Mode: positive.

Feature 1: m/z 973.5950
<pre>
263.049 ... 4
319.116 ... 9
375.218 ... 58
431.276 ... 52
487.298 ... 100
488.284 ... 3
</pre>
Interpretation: C58H87O8P2+; most likely C29H43O4P as [2M+H]+. No structure assigned. This ion alone may not settle the call. It comes off at 1089 s.

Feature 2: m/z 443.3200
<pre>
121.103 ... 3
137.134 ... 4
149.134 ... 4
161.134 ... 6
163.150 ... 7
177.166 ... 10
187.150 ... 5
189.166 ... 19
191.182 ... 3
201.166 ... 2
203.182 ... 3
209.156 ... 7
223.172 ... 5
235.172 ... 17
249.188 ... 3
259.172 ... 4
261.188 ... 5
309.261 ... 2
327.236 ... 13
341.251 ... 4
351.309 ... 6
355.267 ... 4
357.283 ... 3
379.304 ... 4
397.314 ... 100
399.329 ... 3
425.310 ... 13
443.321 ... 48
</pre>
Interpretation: C28H43O4+; most likely C28H42O4 as [M+H]+. No structure assigned. It comes off at 1134 s.
Peak assignments: 161.134 = C12H17+ | 163.150 = C12H19+ | 177.166 = C13H21+ | 187.150 = C14H19+ | 189.166 = C14H21+ | 209.156 = C13H21O2+ | 223.172 = C14H23O2+ | 235.172 = C15H23O2+ | 261.188 = C17H25O2+ | 327.236 = C22H31O2+ | 341.251 = C23H33O2+ | 351.309 = C26H39+ | 355.267 = C24H35O2+ | 379.304 = C27H39O+ | 397.314 = C27H41O2+ | 425.310 = C28H41O3+ | 443.321 = precursor

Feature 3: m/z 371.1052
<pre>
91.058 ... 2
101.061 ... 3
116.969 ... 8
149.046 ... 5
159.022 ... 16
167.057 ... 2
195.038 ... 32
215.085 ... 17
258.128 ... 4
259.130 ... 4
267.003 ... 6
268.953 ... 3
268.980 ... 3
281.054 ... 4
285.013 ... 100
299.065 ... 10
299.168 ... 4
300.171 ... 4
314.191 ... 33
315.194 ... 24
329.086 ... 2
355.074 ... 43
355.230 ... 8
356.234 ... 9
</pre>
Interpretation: Likely siloxane background ion. A better scan would help confirm this. It comes off at 1174 s.

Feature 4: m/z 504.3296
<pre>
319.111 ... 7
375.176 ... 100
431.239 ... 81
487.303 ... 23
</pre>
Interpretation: Best ion formula, uncertain: C29H47NO4P+. It comes off at 1145 s.
Peak assignments: 319.111 = C17H20O4P+ | 375.176 = C21H28O4P+ | 431.239 = C25H36O4P+ | 487.303 = C29H44O4P+
Candidates for C29H43O4P [M+NH4]+, with the chance of each: CC(C)(C)c1cc2c(c(C(C)(C)C)c1)OP(=O)(O)Oc1c(cc(C(C)(C)C)cc1C(C)(C)C)C2 0.47 | something else 0.53

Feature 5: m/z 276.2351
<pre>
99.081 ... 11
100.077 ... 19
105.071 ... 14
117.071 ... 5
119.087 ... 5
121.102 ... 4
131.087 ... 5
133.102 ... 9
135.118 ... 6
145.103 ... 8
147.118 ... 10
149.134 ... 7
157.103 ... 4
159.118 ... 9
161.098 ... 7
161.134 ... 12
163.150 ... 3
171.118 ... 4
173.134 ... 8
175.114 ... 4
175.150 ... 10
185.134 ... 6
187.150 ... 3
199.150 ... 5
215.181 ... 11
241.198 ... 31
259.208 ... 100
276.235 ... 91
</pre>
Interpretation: A weak lead: FA 18:4 amide, C18H29NO, [M+H]+. It comes off at 1141 s.
Peak assignments: 99.081 = C6H11O+ | 100.077 = C5H10NO+ | 105.071 = C8H9+ | 117.071 = C9H9+ | 119.087 = C9H11+ | 131.087 = C10H11+ | 133.102 = C10H13+ | 135.118 = C10H15+ | 145.103 = C11H13+ | 147.118 = C11H15+ | 149.134 = C11H17+ | 159.118 = C12H15+ | 161.098 = C11H13O+ | 161.134 = C12H17+ | 173.134 = C13H17+ | 175.114 = C12H15O+ | 175.150 = C13H19+ | 199.150 = C15H19+ | 215.181 = C16H23+ | 241.198 = C18H25+ | 259.208 = C18H27O+ | 276.235 = precursor

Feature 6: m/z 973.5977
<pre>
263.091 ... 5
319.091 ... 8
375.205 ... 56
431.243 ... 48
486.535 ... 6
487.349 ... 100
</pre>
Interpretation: C58H87O8P2+; most likely C29H43O4P as [2M+H]+. No structure assigned. This ion alone may not settle the call. It comes off at 1156 s.

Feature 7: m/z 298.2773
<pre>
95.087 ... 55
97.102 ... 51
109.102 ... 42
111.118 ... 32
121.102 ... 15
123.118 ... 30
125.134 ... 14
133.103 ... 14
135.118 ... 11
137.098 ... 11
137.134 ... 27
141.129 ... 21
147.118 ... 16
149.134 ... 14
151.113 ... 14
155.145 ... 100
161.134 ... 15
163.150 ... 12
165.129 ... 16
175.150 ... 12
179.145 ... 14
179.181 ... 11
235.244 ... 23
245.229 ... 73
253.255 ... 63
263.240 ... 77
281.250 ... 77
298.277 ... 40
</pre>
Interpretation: Best ion formula, uncertain: C18H36NO2+. A better scan would help confirm this. It comes off at 1140 s.
Peak assignments: 95.087 = C7H11+ | 97.102 = C7H13+ | 109.102 = C8H13+ | 111.118 = C8H15+ | 121.102 = C9H13+ | 123.118 = C9H15+ | 125.134 = C9H17+ | 133.103 = C10H13+ | 135.118 = C10H15+ | 137.098 = C9H13O+ | 137.134 = C10H17+ | 141.129 = C9H17O+ | 147.118 = C11H15+ | 149.134 = C11H17+ | 151.113 = C10H15O+ | 155.145 = C10H19O+ | 161.134 = C12H17+ | 163.150 = C12H19+ | 179.181 = C13H23+ | 235.244 = C17H31+ | 245.229 = C18H29+ | 253.255 = C17H33O+ | 263.240 = C18H31O+ | 281.250 = C18H33O2+ | 298.277 = precursor

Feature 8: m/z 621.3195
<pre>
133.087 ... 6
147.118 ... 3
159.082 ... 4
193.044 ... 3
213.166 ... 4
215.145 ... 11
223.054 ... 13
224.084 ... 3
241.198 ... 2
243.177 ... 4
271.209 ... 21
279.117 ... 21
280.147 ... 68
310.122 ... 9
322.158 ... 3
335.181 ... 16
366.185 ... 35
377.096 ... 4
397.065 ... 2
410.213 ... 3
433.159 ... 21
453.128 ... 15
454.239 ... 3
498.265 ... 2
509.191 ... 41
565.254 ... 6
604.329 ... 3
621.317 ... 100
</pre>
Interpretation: C33H51O7P2+; most likely C33H50O7P2 as [M+H]+. No structure assigned. Class: Benzene and substituted derivatives. It comes off at 1142 s.
Peak assignments: 147.118 = C11H15+ | 159.082 = C11H11O+ | 213.166 = C16H21+ | 215.145 = C15H19O+ | 243.177 = C17H23O+ | 271.209 = C19H27O+ | 377.096 = C15H23O7P2+ | 433.159 = C19H31O7P2+ | 453.128 = C21H27O7P2+ | 509.191 = C25H35O7P2+ | 565.254 = C29H43O7P2+ | 621.317 = precursor
Candidates for C33H50O7P2 [M+H]+, with the chance of each: CC(C)(C)c1ccc(OP2OCC3(CO2)COP(=O)(Oc2ccc(C(C)(C)C)cc2C(C)(C)C)OC3)c(C(C)(C)C)c1 0.30 | CC(C)(C)c1ccc(OP2(=O)OCC3(CO2)COP(=O)(c2ccc(C(C)(C)C)cc2C(C)(C)C)OC3)c(C(C)(C)C)c1 (in silico) 0.04 | something else 0.66

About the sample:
Source: Mus musculus
Mass spectrometer: LTQ Orbitrap Velos
Preparation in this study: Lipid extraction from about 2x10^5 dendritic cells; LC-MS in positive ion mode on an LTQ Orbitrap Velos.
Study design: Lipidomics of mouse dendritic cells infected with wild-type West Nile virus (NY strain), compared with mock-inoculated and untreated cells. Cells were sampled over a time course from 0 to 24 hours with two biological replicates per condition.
Sample: method: lipidomics, positive mode, LTQ Orbitrap Velos; treatment: untreated; material: dendritic cells; time: 0 h
Title: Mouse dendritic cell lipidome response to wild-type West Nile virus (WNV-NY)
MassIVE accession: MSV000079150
